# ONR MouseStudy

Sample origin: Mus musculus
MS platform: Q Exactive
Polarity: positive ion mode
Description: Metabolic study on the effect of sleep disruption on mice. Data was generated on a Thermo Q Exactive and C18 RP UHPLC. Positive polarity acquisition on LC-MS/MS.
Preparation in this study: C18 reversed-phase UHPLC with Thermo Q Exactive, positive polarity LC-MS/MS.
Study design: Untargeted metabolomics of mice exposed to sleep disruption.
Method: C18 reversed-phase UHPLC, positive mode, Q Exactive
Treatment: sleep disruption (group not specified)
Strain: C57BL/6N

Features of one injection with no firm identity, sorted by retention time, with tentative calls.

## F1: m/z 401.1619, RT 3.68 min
167.0703	100	C9H11O3+
330.1093	68	C18H18O6+•
83.0856	52	C6H11+
217.0860	49	C13H13O3+ loss of C9H12O4
315.0854	42	C17H15O6+ loss of C5H10O
383.1493	36	C22H23O6+ loss of H2O
125.0960	33	C8H13O+
97.1012	27	C7H13+
107.0491	24	C7H7O+
331.1138	23
111.0804	22	C7H11O+
175.0966	22	C8H15O4+
247.0964	21	C14H15O4+ loss of C8H10O3
189.1120	21	C9H17O4+
351.1227	17	C21H19O5+ loss of CH6O2
55.0547	15	C4H7+
368.1243	15	C21H20O6+•
291.1007	14	C19H15O3+ loss of C3H10O4
-> Tentatively syringaresinol, COc1cc(C2OCC3C(c4cc(OC)c(O)c(OC)c4)OCC23)cc(OC)c1O (C22H26O8, [M+H-H2O]+). A better scan would help confirm this. (p = 0.55).
Candidates for C22H26O8 [M+H-H2O]+, with the chance of each: syringaresinol, COc1cc(C2OCC3C(c4cc(OC)c(O)c(OC)c4)OCC23)cc(OC)c1O (0.55) | none of these (0.45)

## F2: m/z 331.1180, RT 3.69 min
331.1172	100	C18H19O6+ (precursor)
277.2156	19
123.0804	18	C8H11O+
95.0855	18	C7H11+
81.0700	17	C6H9+
121.1012	14	C9H13+
93.0699	12	C7H9+
211.0752	12	C14H11O2+ loss of C4H8O4
109.1011	12	C8H13+
107.0855	11	C8H11+
69.0703	11	C5H9+
135.1167	10	C10H15+ loss of C8H4O6
149.1326	10
271.0957	9	C16H15O4+ loss of C2H4O2
67.0546	9	C5H7+
147.1168	9	C11H15+ loss of C7H4O6
137.0596	8
99.0804	8	C6H11O+
-> Tentative composition C18H19O6+. (p = 0.63)

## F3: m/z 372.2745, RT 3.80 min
121.0283	100	C7H5O2+
95.0856	97	C7H11+
167.0704	75	C9H11O3+
83.0856	66	C6H11+
81.0700	63	C6H9+
107.0491	57	C7H7O+
109.1012	52	C8H13+
341.1014	50
111.0805	49	C7H11O+
291.1935	48
137.0597	48
181.0498	42	C9H9O4+ loss of C11H29NO
125.0960	39	C8H13O+
177.0547	37	C10H9O3+ loss of C10H29NO2
67.0546	36	C5H7+
107.0857	33	C8H11+
93.0698	32	C7H9+
69.0702	32	C5H9+
-> Tentative composition C20H38NO5+. (p = 0.72)

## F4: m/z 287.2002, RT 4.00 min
287.1996	100	C19H27O2+ (precursor)
167.0339	37
95.0857	28	C7H11+ loss of C12H16O2
147.0440	23	C9H7O2+ loss of C10H20
85.0648	20	C5H9O+
213.1275	20	C15H17O+ loss of C4H10O
269.1893	19	C19H25O+ loss of H2O
81.0700	19	C6H9+
109.1012	19	C8H13+ loss of C11H14O2
241.1964	18	C18H25+ loss of CH2O2
107.0854	17	C8H11+ loss of C11H16O2
135.1168	16	C10H15+ loss of C9H12O2
121.1012	16	C9H13+ loss of C10H14O2
97.0647	15	C6H9O+ loss of C13H18O
93.0698	15	C7H9+ loss of C12H18O2
141.0907	13	C8H13O2+ loss of C11H14
133.1013	12	C10H13+ loss of C9H14O2
254.0894	12
-> Composition C19H27O2+; not identified further. A better scan would help confirm this. (p = 0.97)

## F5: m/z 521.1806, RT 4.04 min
121.0283	100	C7H5O2+
383.1488	93	C22H23O6+ loss of C7H6O3
384.1522	25
167.0702	19	C9H11O3+
229.0859	18	C14H13O3+
368.1253	18	C21H20O6+•
351.1226	18	C21H19O5+ loss of C8H10O4
291.1007	15	C19H15O3+
231.1012	13	C14H15O3+
107.0491	12	C7H7O+
323.1271	11	C20H19O4+ loss of C9H10O5
263.1063	9	C18H15O2+
337.1059	9	C20H17O5+ loss of C9H12O4
319.0958	9	C20H15O4+
353.1015	8	C20H17O6+ loss of C9H12O3
308.1024	8
352.1281	7
122.0317	7
-> Ion C29H29O9+, likely [M+H]+ of C29H28O9; structure open. (p = 0.71)

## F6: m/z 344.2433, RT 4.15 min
313.1062	100
121.0284	61	C7H5O2+
291.1951	38	C18H27O3+ loss of 2 H2O + NH3
95.0855	35	C7H11+
109.1011	34	C8H13+
107.0855	32	C8H11+
81.0700	28	C6H9+
93.0699	26	C7H9+
191.0702	25
155.1067	23	C9H15O2+ loss of C9H19NO3
67.0546	22	C5H7+
131.0490	21	C9H7O+
57.0340	20	C3H5O+
105.0700	19	C8H9+
137.0961	19	C9H13O+
119.0855	18	C9H11+
123.0804	17	C8H11O+
121.1012	17	C9H13+
-> Ion C18H34NO5+, likely [M+NH4]+ of C18H30O5; structure open. (p = 0.93)

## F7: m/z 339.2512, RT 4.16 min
339.2506	100	C20H35O4+ (precursor)
305.1745	13
137.0597	7
109.0648	6	C7H9O+
81.0700	5	C6H9+
109.1010	5	C8H13+
307.0955	4
107.0856	4	C8H11+
93.0700	4	C7H9+
123.0804	4	C8H11O+
95.0855	4	C7H11+
153.0911	4	C9H13O2+ loss of C11H22O2
99.0804	4	C6H11O+
287.1640	4
125.0957	3	C8H13O+
67.0546	3	C5H7+
121.1010	3	C9H13+
135.0804	3	C9H11O+
-> Tentative composition C20H35O4+. A better scan would help confirm this. (p = 0.71)

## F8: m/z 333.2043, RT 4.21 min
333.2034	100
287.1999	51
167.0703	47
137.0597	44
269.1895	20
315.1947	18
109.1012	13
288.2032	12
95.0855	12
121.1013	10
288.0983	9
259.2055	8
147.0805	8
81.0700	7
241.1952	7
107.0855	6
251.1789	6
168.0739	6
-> Precursor loses H2O to 315.1947, CH2O2 to 287.1999, CH2O2 + H2O to 269.1895, C2H2O3 to 259.2055. Ranked ion formulas (unconfirmed): C20H29O4+ (score 0.88, explains 87%). Assuming C20H29O4+: fragment formulas: 315.1947 C20H27O3+, 287.1999 C19H27O2+, 269.1895 C19H25O+, 259.2055 C18H27O+, 251.1789 C19H23+, 241.1952 C18H25+, 167.0703 C9H11O3+, 147.0805 C10H11O+, 121.1013 C9H13+, 109.1012 C8H13+, 107.0855 C8H11+, 95.0855 C7H11+, 81.0700 C6H9+. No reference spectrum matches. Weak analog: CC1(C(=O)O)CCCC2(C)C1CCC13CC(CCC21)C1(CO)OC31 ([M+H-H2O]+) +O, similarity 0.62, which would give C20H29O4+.

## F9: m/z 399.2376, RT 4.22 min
109.1012	100	C8H13+
125.0961	76	C8H13O+
67.0546	69	C5H7+
97.1012	59	C7H13+
189.1120	49	C9H17O4+
399.2386	48	C21H35O7+ (precursor)
227.1275	34	C12H19O4+ loss of C9H16O3
173.1174	23	C9H17O3+
83.0857	22	C6H11+
107.0855	22	C8H11+
55.0547	19	C4H7+
81.0700	15	C6H9+
95.0856	12	C7H11+
155.1067	12	C9H15O2+
93.0699	12	C7H9+
119.0855	11	C9H11+
171.1018	10	C9H15O3+
110.1045	10
-> Tentative composition C21H35O7+. A better scan would help confirm this. (p = 0.74)

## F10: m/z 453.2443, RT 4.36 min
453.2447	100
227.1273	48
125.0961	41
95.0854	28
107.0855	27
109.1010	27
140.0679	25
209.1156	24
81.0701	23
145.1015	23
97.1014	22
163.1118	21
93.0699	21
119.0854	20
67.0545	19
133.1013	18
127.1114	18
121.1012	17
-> Possibly a dimer of the ion at 227.1273. Low-mass fragments fit 145.1015 C11H13+, 133.1013 C10H13+, 121.1012 C9H13+, 119.0854 C9H11+, 109.1010 C8H13+, 107.0855 C8H11+, 97.1014 C7H13+, 95.0854 C7H11+, 93.0699 C7H9+, 81.0701 C6H9+, 67.0545 C5H7+. No formula scored well. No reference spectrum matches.

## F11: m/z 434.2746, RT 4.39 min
227.1279	100	C12H19O4+
399.2376	78	C21H35O7+ loss of H2O + NH3
125.0961	41	C8H13O+
109.1012	39	C8H13+
189.1120	36	C9H17O4+
229.1434	35	C12H21O4+
245.1381	34	C12H21O5+ loss of C9H19NO3
97.1012	23	C7H13+
400.2413	22
67.0545	20	C5H7+
173.1171	17	C9H17O3+
228.1313	14
171.1019	10	C9H15O3+
107.0856	8	C8H11+
155.1067	8	C9H15O2+
83.0856	7	C6H11+
95.0855	6	C7H11+
81.0699	5	C6H9+
-> Ion C21H40NO8+, likely [M+NH4]+ of C21H36O8; structure open. (p = 0.99)

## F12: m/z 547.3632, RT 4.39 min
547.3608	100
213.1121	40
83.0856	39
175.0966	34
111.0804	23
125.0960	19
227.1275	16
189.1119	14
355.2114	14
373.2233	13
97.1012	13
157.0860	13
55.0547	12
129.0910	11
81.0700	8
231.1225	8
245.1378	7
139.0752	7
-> Ranked ion formulas (unconfirmed): C32H51O7+ (score 0.74, explains 100%). Assuming C32H51O7+: main product ions: 373.2233 C19H33O7+, 355.2114 C19H31O6+, 245.1378 C12H21O5+, 231.1225 C11H19O5+, 227.1275 C12H19O4+, 213.1121 C11H17O4+, 189.1119 C9H17O4+, 175.0966 C8H15O4+, 157.0860 C8H13O3+, 139.0752 C8H11O2+, 129.0910 C7H13O2+, 125.0960 C8H13O+, 111.0804 C7H11O+, 97.1012 C7H13+, 83.0856 C6H11+, 81.0700 C6H9+, 55.0547 C4H7+. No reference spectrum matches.

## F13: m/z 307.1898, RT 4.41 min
289.1797	100	C18H25O3+ loss of H2O
307.1885	66	C18H27O4+ (precursor)
135.0805	31	C9H11O+ loss of C9H16O3
205.1224	29	C13H17O2+ loss of C5H10O2
95.0856	27	C7H11+
163.0755	25	C10H11O2+ loss of C8H16O2
290.1822	22
93.0699	21	C7H9+
123.0805	21	C8H11O+ loss of C10H16O3
81.0700	19	C6H9+
107.0856	19	C8H11+
71.0859	17	C5H11+
109.1013	17	C8H13+ loss of C10H14O4
179.1431	16	C12H19O+ loss of C6H8O3
271.1688	16	C18H23O2+ loss of 2 H2O
85.0649	14	C5H9O+
125.0960	14	C8H13O+ loss of C10H14O3
105.0699	14	C8H9+
-> Tentatively the lipid FA 18:5;O2 (C18H26O4, [M+H]+). (p = 0.65)

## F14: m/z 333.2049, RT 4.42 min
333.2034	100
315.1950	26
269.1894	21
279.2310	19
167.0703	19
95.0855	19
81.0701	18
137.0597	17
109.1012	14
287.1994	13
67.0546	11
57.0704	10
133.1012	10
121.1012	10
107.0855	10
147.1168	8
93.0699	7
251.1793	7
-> Precursor loses H2O to 315.1950, CH2O2 to 287.1994, CH2O2 + H2O to 269.1894. Low-mass fragments fit 147.1168 C11H15+, 133.1012 C10H13+, 121.1012 C9H13+, 109.1012 C8H13+, 107.0855 C8H11+, 95.0855 C7H11+, 93.0699 C7H9+, 81.0701 C6H9+, 67.0546 C5H7+, 57.0704 C4H9+. No formula scored well. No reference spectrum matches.

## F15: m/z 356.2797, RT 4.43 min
95.0855	100	C7H11+
81.0700	92	C6H9+
293.2099	87	C18H29O3+ loss of C2H9NO
275.1996	83	C18H27O2+ loss of C2H11NO2
109.1011	81	C8H13+
107.0856	74	C8H11+
93.0700	68	C7H9+
119.0856	66	C9H11+
121.1011	60	C9H13+
133.1011	57	C10H13+
67.0545	57	C5H7+
125.0959	53	C8H13O+
137.0596	51
123.0806	49	C8H11O+
149.0960	48	C10H13O+
97.0649	48	C6H9O+
153.0910	47	C9H13O2+
105.0699	45	C8H9+
-> Tentative composition C20H38NO4+. (p = 0.88)

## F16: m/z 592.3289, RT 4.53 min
227.1279	100	C12H19O4+
213.1121	96	C11H17O4+
83.0857	50	C6H11+
125.0961	45	C8H13O+
189.1121	41	C9H17O4+
175.0965	41	C8H15O4+
401.2169	38	C20H33O8+ loss of C8H17NO4
97.1012	30	C7H13+
111.0804	27	C7H11O+
383.2064	26	C20H31O7+
157.0860	23	C8H13O3+
387.2006	21	C19H31O8+
245.1380	18	C12H21O5+
139.0753	18	C8H11O2+
369.1907	15	C19H29O7+
55.0547	13	C4H7+
153.0911	12	C9H13O2+
228.1311	12
-> Tentative composition C28H50NO12+.

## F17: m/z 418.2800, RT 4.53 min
229.1436	100	C12H21O4+ loss of C9H19NO3
109.1012	78	C8H13+
383.2434	39	C21H35O6+ loss of H2O + NH3
173.1173	33	C9H17O3+
67.0546	31	C5H7+
155.1066	17	C9H15O2+
230.1470	15
167.0704	15	C9H11O3+
95.0855	11	C7H11+
384.2458	10
110.1044	8
81.0702	8	C6H9+
125.0961	8	C8H13O+
119.0857	8	C9H11+
227.1279	8	C12H19O4+ loss of C9H21NO3
83.0857	7	C6H11+
189.1120	6	C9H17O4+
107.0856	6	C8H11+
-> Tentative composition C21H40NO7+. (p = 0.56)

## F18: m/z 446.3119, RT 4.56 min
133.0647	100	C9H9O+
95.0856	68	C7H11+
81.0700	58	C6H9+
107.0856	56	C8H11+
109.1010	48	C8H13+
133.1011	48	C10H13+
119.0854	43	C9H11+
147.1169	42	C11H15+
93.0698	41	C7H9+
121.1010	38	C9H13+
125.0958	33	C8H13O+
105.0698	31	C8H9+
67.0546	31	C5H7+
159.1167	30	C12H15+
151.1118	29	C10H15O+
165.0911	28	C10H13O2+
145.1010	28	C11H13+
99.0439	27	C5H7O2+
-> Ion C23H44NO7+, likely [M+NH4]+ of C23H40O7; structure open. A better scan would help confirm this. (p = 0.88)

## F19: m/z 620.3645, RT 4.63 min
125.0961	100	C8H13O+
227.1279	95	C12H19O4+
189.1121	75	C9H17O4+
97.1012	54	C7H13+
415.2334	45	C21H35O8+
213.1122	39	C11H17O4+
83.0856	39	C6H11+
397.2222	31	C21H33O7+
175.0966	30	C8H15O4+
111.0804	25	C7H11O+
107.0855	23	C8H11+
245.1379	23	C12H21O5+
67.0546	22	C5H7+
109.1012	22	C8H13+
153.0911	21	C9H13O2+
171.1017	20	C9H15O3+
81.0699	20	C6H9+
55.0548	18	C4H7+
-> Tentative composition C30H54NO12+.

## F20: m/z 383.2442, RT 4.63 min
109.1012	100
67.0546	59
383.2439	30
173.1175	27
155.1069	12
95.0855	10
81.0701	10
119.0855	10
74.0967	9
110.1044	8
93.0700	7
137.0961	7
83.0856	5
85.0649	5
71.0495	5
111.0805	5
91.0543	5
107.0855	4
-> Low-mass fragments fit 173.1175 C9H17O3+, 155.1069 C9H15O2+, 119.0855 C9H11+, 109.1012 C8H13+, 95.0855 C7H11+, 93.0700 C7H9+, 85.0649 C5H9O+, 83.0856 C6H11+, 81.0701 C6H9+, 74.0967 C4H12N+, 71.0495 C4H7O+, 67.0546 C5H7+. Ranked ion formulas (unconfirmed): C21H35O6+ (score 0.24, explains 91%); C22H31N4O2+ (score 0.10, explains 88%). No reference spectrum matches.

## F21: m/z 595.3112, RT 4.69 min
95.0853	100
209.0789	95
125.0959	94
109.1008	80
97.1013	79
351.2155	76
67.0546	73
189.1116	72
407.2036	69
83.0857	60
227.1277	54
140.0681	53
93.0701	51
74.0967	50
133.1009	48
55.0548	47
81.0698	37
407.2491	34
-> Low-mass fragments fit 133.1009 C10H13+, 109.1008 C8H13+, 97.1013 C7H13+, 95.0853 C7H11+, 93.0701 C7H9+, 83.0857 C6H11+, 81.0698 C6H9+, 74.0967 C4H12N+, 67.0546 C5H7+, 55.0548 C4H7+. No formula scored well. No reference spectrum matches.

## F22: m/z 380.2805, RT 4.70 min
201.1635	100	C15H21+ loss of C7H17NO4
93.0700	44	C7H9+
109.1013	42	C8H13+
95.0856	42	C7H11+
133.1012	38	C10H13+
127.1118	33	C8H15O+
335.2204	33	C20H31O4+ loss of C2H7N
107.0854	32	C8H11+
271.2057	29	C19H27O+ loss of C3H11NO3
147.1167	29	C11H15+
119.0853	29	C9H11+
71.0495	27	C4H7O+
125.0963	27	C8H13O+
105.0699	27	C8H9+
155.1067	26	C9H15O2+
81.0702	25	C6H9+
121.1012	25	C9H13+
145.1010	25	C11H13+
-> Tentative composition C22H38NO4+. (p = 0.63)

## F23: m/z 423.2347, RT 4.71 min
423.2351	100	C21H36NaO7+ (precursor)
195.0992	13	C9H16NaO3+
251.1252	11	C12H20NaO4+ loss of C9H16O3
109.1013	5	C8H13+
229.1433	4	C12H21O4+ loss of C9H15NaO3
67.0545	2	C5H7+
155.1065	2	C9H15O2+
173.1170	2	C9H17O3+
127.1117	1	C8H15O+
95.0856	1	C7H11+
93.0699	1	C7H9+
252.1286	1
81.0699	1	C6H9+
196.1026	1
107.0856	1	C8H11+
95.0492	1	C6H7O+
119.0853	1	C9H11+
147.1170	1	C11H15+
-> Ion C21H36NaO7+, likely [M+Na]+ of C21H36O7; structure open. Class: Glycerolipids. (p = 0.84)

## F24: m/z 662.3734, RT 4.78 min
227.1280	100	C12H19O4+
125.0962	50	C8H13O+
213.1120	47	C11H17O4+
109.1013	42	C8H13+
335.2193	42
97.1013	38	C7H13+
189.1121	38	C9H17O4+
83.0857	37	C6H11+
95.0856	31	C7H11+
67.0546	28	C5H7+
369.1936	25
175.0972	24	C8H15O4+
111.0805	23	C7H11O+
107.0857	21	C8H11+
81.0701	19	C6H9+
351.1775	18
93.0700	18	C7H9+
228.1312	16
-> Tentative composition C32H56NO13+. (p = 0.78)

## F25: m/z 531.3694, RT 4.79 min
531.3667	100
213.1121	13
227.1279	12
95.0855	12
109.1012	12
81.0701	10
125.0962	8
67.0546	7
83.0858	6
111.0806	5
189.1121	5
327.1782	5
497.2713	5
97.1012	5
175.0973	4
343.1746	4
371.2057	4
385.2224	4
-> Low-mass fragments fit 109.1012 C8H13+, 97.1012 C7H13+, 95.0855 C7H11+, 83.0858 C6H11+, 81.0701 C6H9+, 67.0546 C5H7+. No formula scored well. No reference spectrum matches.
